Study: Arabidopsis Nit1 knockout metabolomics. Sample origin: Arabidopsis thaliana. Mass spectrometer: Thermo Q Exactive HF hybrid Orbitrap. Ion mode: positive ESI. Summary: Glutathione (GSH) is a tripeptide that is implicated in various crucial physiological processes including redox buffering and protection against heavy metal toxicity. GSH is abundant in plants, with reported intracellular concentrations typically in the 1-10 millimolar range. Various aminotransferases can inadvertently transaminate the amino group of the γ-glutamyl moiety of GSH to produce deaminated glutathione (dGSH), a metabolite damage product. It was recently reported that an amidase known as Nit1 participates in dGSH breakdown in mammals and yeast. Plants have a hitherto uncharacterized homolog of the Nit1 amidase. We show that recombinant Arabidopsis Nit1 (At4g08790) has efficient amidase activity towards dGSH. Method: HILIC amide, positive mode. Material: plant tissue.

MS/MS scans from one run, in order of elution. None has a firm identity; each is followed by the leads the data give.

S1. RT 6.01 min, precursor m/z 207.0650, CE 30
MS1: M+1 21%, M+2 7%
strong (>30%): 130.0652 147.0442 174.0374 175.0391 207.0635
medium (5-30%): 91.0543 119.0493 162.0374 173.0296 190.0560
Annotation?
Composition C11H11O4+; not identified further. Possibly formed in the source.

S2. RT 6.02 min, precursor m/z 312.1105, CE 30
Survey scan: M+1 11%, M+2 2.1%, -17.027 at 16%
strong (>30%): 69.0337 [C4H5O+] 105.0007 [C3H5O2S+] 150.0209 163.0425 [C6H11O3S+] 175.0392 [C10H7O3+] 191.0373 [C7H11O4S+] 207.0655 [C11H11O4+]
medium (5-30%): 87.0442 [C4H7O2+] 145.0319 [C6H9O2S+] 149.0273 [C5H9O3S+]
Identity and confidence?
Ion formula probably C11H22NO7S+. (p = 0.51)

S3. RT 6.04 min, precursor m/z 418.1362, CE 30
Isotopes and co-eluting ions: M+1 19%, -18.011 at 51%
strong (>30%): 152.0568 [C5H6N5O+]
medium (5-30%): 301.1339 418.1360 [C18H20N5O7+ (precursor)]
weak (<5%): 105.0336 [C7H5O+]
Identity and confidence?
Likely formula C18H19N5O7 ([M+H]+, ion C18H20N5O7+). Likely class: Purine nucleosides. This scan alone may not settle the call. (p = 0.72)

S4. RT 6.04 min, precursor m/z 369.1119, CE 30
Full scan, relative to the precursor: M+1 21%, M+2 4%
strong (>30%): 130.0653 [C9H8N+ indolylmethyl (quinolinium)] 207.0590 [C10H11N2OS+ from *SC(Cc1c[nH]c2ccccc12)=NO]
medium (5-30%): 85.0286 [C4H5O2+] 162.0376 [C9H8NS+] 174.0374 [C10H8NS+] 189.0483 [C10H9N2S+] 190.0561
weak (<5%): 156.0686
What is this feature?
Likely 3-Indolylmethyldesulfoglucosinolate, OCC1OC(SC(Cc2c[nH]c3ccccc23)=NO)C(O)C(O)C1O (C16H20N2O6S, [M+H]+). (p = 0.78).
Ranked candidates for C16H20N2O6S [M+H]+: 3-Indolylmethyldesulfoglucosinolate, OCC1OC(SC(Cc2c[nH]c3ccccc23)=NO)C(O)C(O)C1O (78%); none of these (22%)

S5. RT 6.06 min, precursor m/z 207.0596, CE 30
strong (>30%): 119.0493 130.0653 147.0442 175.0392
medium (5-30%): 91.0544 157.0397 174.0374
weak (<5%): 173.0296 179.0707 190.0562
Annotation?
Ion formula probably C10H11N2OS+. This scan alone may not settle the call. The spectrum may be mixed.

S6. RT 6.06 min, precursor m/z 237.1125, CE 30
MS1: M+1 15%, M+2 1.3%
strong (>30%): 85.0285 [C4H5O2+] 125.0599 [C7H9O2+] 135.0806 [C9H11O+] 153.0912 [C9H13O2+ (C4H4O2 lost)] 160.0759 177.0913 [C11H13O2+ (C2H4O2 lost)] 209.1174 [C12H17O3+ (CO lost)] 219.1018 [C13H15O3+ (H2O lost)]
medium (5-30%): 83.0493 [C5H7O+] 237.1123 [C13H17O4+ (precursor)]
Identity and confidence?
Likely formula C13H16O4 ([M+H]+, ion C13H17O4+). (p = 0.80).
Ranked candidates for C13H16O4 [M+H]+: CC1(C)CC(=O)C2=C(C1)OC1OC(=O)CC21C (5%); CC1(C)CC(=O)C2=C(C1)OC1(C)OC(=O)CC21 (5%); none of these (90%)

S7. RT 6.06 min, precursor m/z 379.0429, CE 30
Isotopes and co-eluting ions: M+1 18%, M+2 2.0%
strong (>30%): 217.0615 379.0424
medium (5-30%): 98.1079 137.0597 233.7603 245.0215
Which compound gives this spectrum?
Composition C15H16KO9+; not identified further. This ion alone may not settle the call.

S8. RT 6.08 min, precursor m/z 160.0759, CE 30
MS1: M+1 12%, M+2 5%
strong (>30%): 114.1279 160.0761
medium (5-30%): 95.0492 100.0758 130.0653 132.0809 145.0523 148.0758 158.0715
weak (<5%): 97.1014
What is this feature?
Composition C10H10NO+; not identified further. This scan alone may not settle the call.

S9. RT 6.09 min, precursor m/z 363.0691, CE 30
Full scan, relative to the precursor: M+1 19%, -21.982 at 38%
strong (>30%): 157.0110 [C4H6NaO5+] 175.0394 [C10H7O3+] 207.0656 [C11H11O4+ from *C(=O)C=Cc1cc(OC)c(O)c(OC)c1] 229.0475 [C11H10NaO4+]
medium (5-30%): 119.0494 [C8H7O+] 147.0443 [C9H7O2+ coumaroyl acylium] 363.0675 [C15H16NaO9+ (precursor)]
What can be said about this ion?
Likely Sinapoyl malate, COc1cc(C=CC(=O)OC(CC(=O)O)C(=O)O)cc(OC)c1O (C15H16O9, [M+Na]+). Likely class: Cinnamic acids and derivatives. (p = 0.83).
Ranked candidates for C15H16O9 [M+Na]+: Sinapoyl malate, COc1cc(C=CC(=O)OC(CC(=O)O)C(=O)O)cc(OC)c1O (83%); none of these (17%)

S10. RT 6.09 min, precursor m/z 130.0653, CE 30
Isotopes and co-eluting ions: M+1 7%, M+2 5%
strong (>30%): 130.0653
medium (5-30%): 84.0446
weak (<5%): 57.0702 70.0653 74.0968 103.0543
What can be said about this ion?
Composition C9H8N+; not identified further. This scan alone may not settle the call.

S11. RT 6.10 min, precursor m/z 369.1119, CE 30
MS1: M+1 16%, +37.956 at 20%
strong (>30%): 130.0653 [C9H8N+ indolylmethyl (quinolinium)] 207.0590 [C10H11N2OS+ from *SC(Cc1c[nH]c2ccccc12)=NO]
medium (5-30%): 85.0287 [C4H5O2+] 162.0372 [C9H8NS+] 174.0374 [C10H8NS+] 189.0485 [C10H9N2S+] 190.0564
weak (<5%): 195.1609
Identity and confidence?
Likely 3-Indolylmethyldesulfoglucosinolate, OCC1OC(SC(Cc2c[nH]c3ccccc23)=NO)C(O)C(O)C1O (C16H20N2O6S, [M+H]+). (p = 0.78).
Ranked candidates for C16H20N2O6S [M+H]+: 3-Indolylmethyldesulfoglucosinolate, OCC1OC(SC(Cc2c[nH]c3ccccc23)=NO)C(O)C(O)C1O (78%); none of these (22%)

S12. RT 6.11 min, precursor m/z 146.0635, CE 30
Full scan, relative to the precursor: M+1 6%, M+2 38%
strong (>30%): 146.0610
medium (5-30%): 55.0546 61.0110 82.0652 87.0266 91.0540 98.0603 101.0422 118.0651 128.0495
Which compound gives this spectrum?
Mass differences fit CH3NO to 101.0422, CH4S to 98.0603. Low-mass fragments fit 98.0603 C5H8NO+, 82.0652 C5H8N+, 55.0546 C4H7+. No formula scored well. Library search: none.

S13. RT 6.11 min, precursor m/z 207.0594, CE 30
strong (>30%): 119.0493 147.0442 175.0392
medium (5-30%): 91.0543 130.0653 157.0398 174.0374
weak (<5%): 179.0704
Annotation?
Ion formula probably C10H11N2OS+. This scan alone may not settle the call. Some main peaks are unassigned, so the spectrum may be mixed. The spectrum may be mixed.

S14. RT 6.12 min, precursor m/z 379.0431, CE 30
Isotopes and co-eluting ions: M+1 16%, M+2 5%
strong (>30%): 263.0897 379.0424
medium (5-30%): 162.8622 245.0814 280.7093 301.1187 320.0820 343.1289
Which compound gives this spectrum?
Composition C15H16KO9+; not identified further. This ion alone may not settle the call.

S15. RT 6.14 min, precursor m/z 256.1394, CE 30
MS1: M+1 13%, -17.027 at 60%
strong (>30%): 85.0285 [C4H5O2+] 127.0394 [C6H7O3+] 145.0497 [C6H9O4+] 238.0713
medium (5-30%): 91.0392 [C3H7O3+] 97.0287 [C5H5O2+] 118.0322 152.0712 [C8H10NO2+] 155.0819 163.0605 [C6H11O5+ (C3H11NO2 lost)]
Best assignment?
Tentatively 2-Hydroxypropyl beta-D-glucopyranoside, CC(O)COC1OC(CO)C(O)C(O)C1O or a related isomer (C9H18O7, [M+NH4]+). Likely class: Organooxygen compounds. (p = 0.52).
Ranked candidates for C9H18O7 [M+NH4]+: 2-Hydroxypropyl beta-D-glucopyranoside, CC(O)COC1OC(CO)C(O)C(O)C1O (24%); none of these (76%)

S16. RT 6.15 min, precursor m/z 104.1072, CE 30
strong (>30%): 104.1071 [C5H14NO+ (precursor)]
medium (5-30%): 60.0811 [C3H10N+ (C2H4O lost)] 62.9293
weak (<5%): 58.0655 [C3H8N+ (C2H6O lost)] 86.0602
Which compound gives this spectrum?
Likely Choline, C[N+](C)(C)CCO or a close isomer (C5H14NO, [M]+). Likely class: Organonitrogen compounds. (p = 0.83).
Ranked candidates for C5H14NO [M]+: Choline, C[N+](C)(C)CCO (46%); none of these (54%)

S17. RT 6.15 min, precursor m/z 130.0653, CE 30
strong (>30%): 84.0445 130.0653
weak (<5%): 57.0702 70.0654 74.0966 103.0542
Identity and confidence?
Composition C9H8N+; not identified further. This scan alone may not settle the call. The spectrum may be mixed.

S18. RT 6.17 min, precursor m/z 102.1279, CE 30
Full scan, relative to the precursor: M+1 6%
strong (>30%): 102.1279 [C6H16N+ (precursor)]
medium (5-30%): 56.0498 58.0655 [C3H8N+ (C3H8 lost)] 74.0965 [C4H12N+ (C2H4 lost)] 84.0809
weak (<5%): 60.0446 72.0809 [C4H10N+ (C2H6 lost)] 74.0238 74.0601 85.0285
Annotation?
[M+H]+ of C6H15N; best candidate, uncertain: Triethylamine, CCN(CC)CC. Likely class: Organonitrogen compounds. (p = 0.52).
Ranked candidates for C6H15N [M+H]+: Triethylamine, CCN(CC)CC (52%); none of these (48%)

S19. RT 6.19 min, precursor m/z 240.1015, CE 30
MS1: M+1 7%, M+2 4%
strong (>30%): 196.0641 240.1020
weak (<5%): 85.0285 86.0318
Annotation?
Ranked ion formulas (unconfirmed): C7H18N3O4S+ (62% of fragment height). If right, neutral C7H17N3O4S, [M+H]+. Assuming C7H18N3O4S+: fragment formulas: 196.0641 C6H14NO4S+, 85.0285 C4H5O2+. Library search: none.

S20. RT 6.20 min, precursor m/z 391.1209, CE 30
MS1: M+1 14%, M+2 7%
strong (>30%): 196.0637 [C6H14NO4S+]
Annotation?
Likely MES, O=S(=O)(O)CCN1CCOCC1 (C6H13NO4S, [2M+H]+). This ion alone may not settle the call. (p = 0.88)

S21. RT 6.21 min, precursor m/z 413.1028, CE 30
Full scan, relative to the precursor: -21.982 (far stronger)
strong (>30%): 218.0461 [C6H13NNaO4S+]
Annotation?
Tentatively MES, O=S(=O)(O)CCN1CCOCC1 or a related isomer (C6H13NO4S, [2M+Na]+). This ion alone may not settle the call. (p = 0.67)

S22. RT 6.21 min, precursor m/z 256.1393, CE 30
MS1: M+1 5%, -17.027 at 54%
strong (>30%): 59.0607 60.0559 85.0286 [C4H5O2+] 127.0392 [C6H7O3+] 145.0497 [C6H9O4+] 163.0603 [C6H11O5+ (C3H11NO2 lost)]
medium (5-30%): 61.0593 91.0391 [C3H7O3+] 97.0285 [C5H5O2+] 239.1125 [C9H19O7+ (NH3 lost)]
Identity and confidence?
Tentatively 2-Hydroxypropyl beta-D-glucopyranoside, CC(O)COC1OC(CO)C(O)C(O)C1O or a related isomer (C9H18O7, [M+NH4]+). Likely class: Organooxygen compounds. (p = 0.54).
Ranked candidates for C9H18O7 [M+NH4]+: 2-Hydroxypropyl beta-D-glucopyranoside, CC(O)COC1OC(CO)C(O)C(O)C1O (24%); none of these (76%)

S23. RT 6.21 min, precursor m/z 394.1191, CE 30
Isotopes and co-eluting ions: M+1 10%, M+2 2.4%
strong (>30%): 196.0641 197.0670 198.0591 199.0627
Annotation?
No formula scored well. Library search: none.

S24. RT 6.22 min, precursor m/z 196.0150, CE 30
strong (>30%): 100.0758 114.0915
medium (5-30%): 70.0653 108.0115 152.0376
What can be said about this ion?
No formula scored well. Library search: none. The spectrum may be mixed.

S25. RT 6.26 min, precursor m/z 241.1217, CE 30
strong (>30%): 196.0641 [C6H14NO4S+ (C2H7N lost)]
Best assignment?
Composition C8H21N2O4S+; not identified further. This scan alone may not settle the call. (p = 0.92)

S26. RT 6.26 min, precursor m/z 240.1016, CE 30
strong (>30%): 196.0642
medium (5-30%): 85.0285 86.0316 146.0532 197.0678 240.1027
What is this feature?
Ranked ion formulas (unconfirmed): C7H18N3O4S+ (54% of fragment height). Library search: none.

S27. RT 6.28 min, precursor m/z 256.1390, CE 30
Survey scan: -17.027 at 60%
strong (>30%): 85.0285 [C4H5O2+] 127.0390 [C6H7O3+] 145.0497 [C6H9O4+] 163.0603 [C6H11O5+ (C3H11NO2 lost)]
medium (5-30%): 59.0607 69.0336 [C4H5O+] 91.0391 [C3H7O3+] 97.0286 [C5H5O2+] 109.0287 [C6H5O2+] 239.1123 [C9H19O7+ (NH3 lost)]
Identity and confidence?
Tentatively 2-Hydroxypropyl beta-D-glucopyranoside, CC(O)COC1OC(CO)C(O)C(O)C1O or a related isomer (C9H18O7, [M+NH4]+). Likely class: Organooxygen compounds. (p = 0.54).
Ranked candidates for C9H18O7 [M+NH4]+: 2-Hydroxypropyl beta-D-glucopyranoside, CC(O)COC1OC(CO)C(O)C(O)C1O (24%); none of these (76%)

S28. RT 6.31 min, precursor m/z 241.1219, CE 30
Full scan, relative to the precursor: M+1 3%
strong (>30%): 196.0641 [C6H14NO4S+ (C2H7N lost)]
What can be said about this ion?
Composition C8H21N2O4S+; not identified further. This scan alone may not settle the call. (p = 0.92)

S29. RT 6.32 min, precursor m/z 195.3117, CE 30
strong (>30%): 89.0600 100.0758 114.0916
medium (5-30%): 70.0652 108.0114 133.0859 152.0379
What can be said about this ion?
No formula scored well. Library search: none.

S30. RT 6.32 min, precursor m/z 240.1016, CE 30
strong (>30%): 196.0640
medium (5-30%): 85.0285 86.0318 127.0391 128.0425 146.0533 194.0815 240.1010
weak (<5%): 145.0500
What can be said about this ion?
Low-mass fragments fit 85.0285 C4H5O2+. Ranked ion formulas (unconfirmed): C7H18N3O4S+ (51% of fragment height). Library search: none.
